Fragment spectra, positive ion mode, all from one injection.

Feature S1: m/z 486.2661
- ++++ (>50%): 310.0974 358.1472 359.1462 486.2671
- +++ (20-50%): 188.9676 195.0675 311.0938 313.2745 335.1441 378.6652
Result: No confident formula. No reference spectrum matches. Observed at 728 s.

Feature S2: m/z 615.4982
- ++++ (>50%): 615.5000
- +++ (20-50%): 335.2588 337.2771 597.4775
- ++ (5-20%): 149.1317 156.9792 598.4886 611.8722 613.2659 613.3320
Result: Best ion formula, uncertain: C39H67O5+. Observed at 754 s.

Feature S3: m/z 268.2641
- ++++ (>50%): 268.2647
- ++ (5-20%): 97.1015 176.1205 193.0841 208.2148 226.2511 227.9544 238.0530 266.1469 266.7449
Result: Best ion formula, uncertain: C17H34NO+. A better scan would help confirm this. Observed at 760 s.

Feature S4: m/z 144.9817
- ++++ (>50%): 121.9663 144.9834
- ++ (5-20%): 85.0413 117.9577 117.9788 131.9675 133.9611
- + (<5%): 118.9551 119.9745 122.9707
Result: Likely inorganic or metal-containing ion. Observed at 716 s.

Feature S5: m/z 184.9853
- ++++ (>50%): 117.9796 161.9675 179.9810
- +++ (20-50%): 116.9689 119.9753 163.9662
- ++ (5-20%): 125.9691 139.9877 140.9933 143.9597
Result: Likely inorganic or metal-containing ion. Observed at 739 s.

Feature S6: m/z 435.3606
- ++++ (>50%): 98.9831 [H4O4P+]
- ++ (5-20%): 113.1314 [C8H17+] 116.9921 173.1274 184.8863 211.1130 225.1718 238.8904 359.1746 388.8487
Result: Tentatively Tris(2-ethylhexyl)phosphate, CCCCC(CC)COP(=O)(OCC(CC)CCCC)OCC(CC)CCCC (C24H51O4P, [M+H]+). Likely class: Organic phosphoric acids and derivatives. Observed at 740 s.
Chance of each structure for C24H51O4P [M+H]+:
- Tris(2-ethylhexyl)phosphate, CCCCC(CC)COP(=O)(OCC(CC)CCCC)OCC(CC)CCCC (0.58)
- not listed (0.42)

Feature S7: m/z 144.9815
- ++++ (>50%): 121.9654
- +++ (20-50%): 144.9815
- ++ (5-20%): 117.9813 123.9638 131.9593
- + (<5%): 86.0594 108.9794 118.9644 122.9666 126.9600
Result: Likely inorganic or metal-containing ion. Observed at 758 s.

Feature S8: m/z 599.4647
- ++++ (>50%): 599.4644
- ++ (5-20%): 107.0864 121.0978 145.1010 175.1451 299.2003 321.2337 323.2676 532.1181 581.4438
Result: Composition C38H63O5+; not identified further. A better scan would help confirm this. Observed at 707 s.

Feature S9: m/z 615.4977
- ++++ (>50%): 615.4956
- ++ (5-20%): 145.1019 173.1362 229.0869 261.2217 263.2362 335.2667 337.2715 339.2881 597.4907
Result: Best ion formula, uncertain: C39H67O5+. Observed at 703 s.

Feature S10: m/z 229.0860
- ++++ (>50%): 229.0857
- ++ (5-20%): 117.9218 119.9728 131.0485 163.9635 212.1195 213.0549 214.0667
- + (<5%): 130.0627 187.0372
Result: Best ion formula, uncertain: C14H13O3+. Observed at 762 s.

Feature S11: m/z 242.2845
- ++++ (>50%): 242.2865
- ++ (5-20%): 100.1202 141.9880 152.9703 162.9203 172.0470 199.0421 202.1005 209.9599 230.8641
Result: Best ion formula, uncertain: C16H36N+. Observed at 746 s.

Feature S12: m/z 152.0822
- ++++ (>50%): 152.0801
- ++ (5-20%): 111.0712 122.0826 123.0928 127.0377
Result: Best ion formula, uncertain: C7H10N3O+. Observed at 766 s.

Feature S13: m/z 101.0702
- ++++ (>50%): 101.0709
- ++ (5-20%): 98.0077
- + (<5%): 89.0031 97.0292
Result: Composition C4H9N2O+; not identified further. A better scan would help confirm this. Observed at 769 s.

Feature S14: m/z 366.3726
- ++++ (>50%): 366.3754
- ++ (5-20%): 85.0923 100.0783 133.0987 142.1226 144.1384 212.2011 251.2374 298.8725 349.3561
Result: Best ion formula, uncertain: C24H48NO+. A better scan would help confirm this. Observed at 736 s.

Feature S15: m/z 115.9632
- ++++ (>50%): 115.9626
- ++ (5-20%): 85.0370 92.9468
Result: Likely inorganic or metal-containing ion. A better scan would help confirm this. Observed at 771 s.

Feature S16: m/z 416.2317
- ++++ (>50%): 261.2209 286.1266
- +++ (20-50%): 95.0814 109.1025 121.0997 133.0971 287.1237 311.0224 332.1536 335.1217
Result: Fragments with one fitting formula: 109.1025 C8H13+. No confident formula. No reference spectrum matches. Observed at 725 s.

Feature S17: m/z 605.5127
- ++++ (>50%): 327.2906 [C20H39O3+] 335.2560 [C21H35O3+] 587.5086 605.5182 [C38H69O5+ precursor]
- +++ (20-50%): 261.2146
- ++ (5-20%): 93.0697 [C7H9+] 133.1010 [C10H13+] 240.9372 328.2918 588.4956
Result: Likely formula C38H68O5 ([M+H]+, ion C38H69O5+). Likely class: Glycerolipids. Observed at 750 s.

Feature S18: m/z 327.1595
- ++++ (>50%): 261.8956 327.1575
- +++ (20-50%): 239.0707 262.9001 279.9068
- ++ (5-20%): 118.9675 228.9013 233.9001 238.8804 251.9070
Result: Best ion formula, uncertain: C20H23O4+. A better scan would help confirm this. Much of the strong signal is not assigned to this ion. Observed at 748 s.

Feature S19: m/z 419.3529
- ++++ (>50%): 153.0537 [C8H9O3+] 419.3499 [C27H47O3+ precursor]
- ++ (5-20%): 80.9455 141.0552 [C7H9O3+] 154.0583
- + (<5%): 82.9449 216.9198 269.0334 366.2394 394.8170
Result: Best ion formula, uncertain: C27H47O3+. Observed at 740 s.

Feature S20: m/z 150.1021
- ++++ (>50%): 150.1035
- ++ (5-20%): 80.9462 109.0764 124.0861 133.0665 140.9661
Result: Best ion formula, uncertain: C8H12N3+. Observed at 761 s.

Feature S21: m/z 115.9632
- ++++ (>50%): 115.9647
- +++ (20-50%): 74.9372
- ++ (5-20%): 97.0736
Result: Likely inorganic or metal-containing ion. A better scan would help confirm this. Observed at 735 s.

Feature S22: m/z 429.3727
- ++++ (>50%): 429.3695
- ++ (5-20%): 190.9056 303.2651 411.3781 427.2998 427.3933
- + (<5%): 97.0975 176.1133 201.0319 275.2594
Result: Best ion formula, uncertain: C29H49O2+. A better scan would help confirm this. Observed at 696 s.

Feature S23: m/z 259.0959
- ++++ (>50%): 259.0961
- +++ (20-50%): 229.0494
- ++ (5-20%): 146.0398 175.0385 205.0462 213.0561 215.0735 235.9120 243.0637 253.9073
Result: Best ion formula, uncertain: C15H15O4+. Observed at 744 s.

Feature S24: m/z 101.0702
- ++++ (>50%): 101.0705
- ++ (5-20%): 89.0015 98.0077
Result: Best ion formula, uncertain: C4H9N2O+. A better scan would help confirm this. Observed at 727 s.

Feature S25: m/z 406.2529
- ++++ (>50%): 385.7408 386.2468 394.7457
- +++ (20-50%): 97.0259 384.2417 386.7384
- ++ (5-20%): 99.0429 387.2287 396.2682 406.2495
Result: Precursor loses HF to 386.2468. No confident formula. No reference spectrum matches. Observed at 699 s.

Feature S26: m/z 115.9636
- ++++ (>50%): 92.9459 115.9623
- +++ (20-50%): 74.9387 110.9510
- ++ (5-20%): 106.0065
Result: Likely inorganic or metal-containing ion. Observed at 703 s.

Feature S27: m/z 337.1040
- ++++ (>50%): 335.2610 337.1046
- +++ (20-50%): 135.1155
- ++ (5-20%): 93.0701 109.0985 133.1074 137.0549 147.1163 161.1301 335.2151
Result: Best ion formula, uncertain: C18H18NaO5+. A better scan would help confirm this. Observed at 724 s.

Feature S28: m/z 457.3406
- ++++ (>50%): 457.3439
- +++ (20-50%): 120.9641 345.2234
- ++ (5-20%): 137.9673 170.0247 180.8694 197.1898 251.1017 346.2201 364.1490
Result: Best ion formula, uncertain: C24H51NaO4P+. A better scan would help confirm this. Observed at 740 s.

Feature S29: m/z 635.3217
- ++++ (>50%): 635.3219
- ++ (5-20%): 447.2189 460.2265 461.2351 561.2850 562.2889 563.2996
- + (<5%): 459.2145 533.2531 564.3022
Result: No confident formula. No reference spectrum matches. Observed at 694 s.

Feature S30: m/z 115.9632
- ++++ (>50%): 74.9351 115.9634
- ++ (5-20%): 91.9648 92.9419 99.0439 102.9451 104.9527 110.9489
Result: Likely inorganic or metal-containing ion. Observed at 738 s.

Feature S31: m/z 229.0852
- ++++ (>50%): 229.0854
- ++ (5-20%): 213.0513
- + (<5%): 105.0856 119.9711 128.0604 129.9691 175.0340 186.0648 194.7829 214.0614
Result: Best ion formula, uncertain: C14H13O3+. Observed at 715 s.

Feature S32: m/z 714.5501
- ++++ (>50%): 262.2525 [C18H32N+] 534.4882 [C34H64NO3+] 696.5406 [C40H74NO8+]
- +++ (20-50%): 516.4764 [C34H62NO2+] 535.4909 697.5439
- ++ (5-20%): 250.2530 [C17H32N+] 263.2553 280.2627 [C18H34NO+] 552.5016 [C34H66NO4+]
Result: A weak lead: HexCer 34:2;O3, C40H75NO9, [M+H]+. Observed at 698 s.

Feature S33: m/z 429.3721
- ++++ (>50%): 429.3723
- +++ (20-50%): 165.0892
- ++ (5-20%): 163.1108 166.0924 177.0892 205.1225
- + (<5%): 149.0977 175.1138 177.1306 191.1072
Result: Composition C29H49O2+; not identified further. A better scan would help confirm this. Observed at 753 s.

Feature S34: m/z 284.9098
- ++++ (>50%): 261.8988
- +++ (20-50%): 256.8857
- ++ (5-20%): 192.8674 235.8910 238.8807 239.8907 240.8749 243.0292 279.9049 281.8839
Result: Likely inorganic or metal-containing ion. A better scan would help confirm this. Observed at 758 s.

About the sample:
Sample origin: Citrus sinensis
Mass spectrometer: maXis 4G
Study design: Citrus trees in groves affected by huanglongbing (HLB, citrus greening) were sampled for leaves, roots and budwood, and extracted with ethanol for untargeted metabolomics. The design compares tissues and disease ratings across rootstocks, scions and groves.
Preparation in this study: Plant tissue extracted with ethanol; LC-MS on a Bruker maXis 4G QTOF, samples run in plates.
Material: Leaf
Genotype: rootstock: 897 (Cleo x Flying Dragon Trifoliate)
Strain: Ruby Red
Hlb disease rating: 4.5
Health: Sick
Project: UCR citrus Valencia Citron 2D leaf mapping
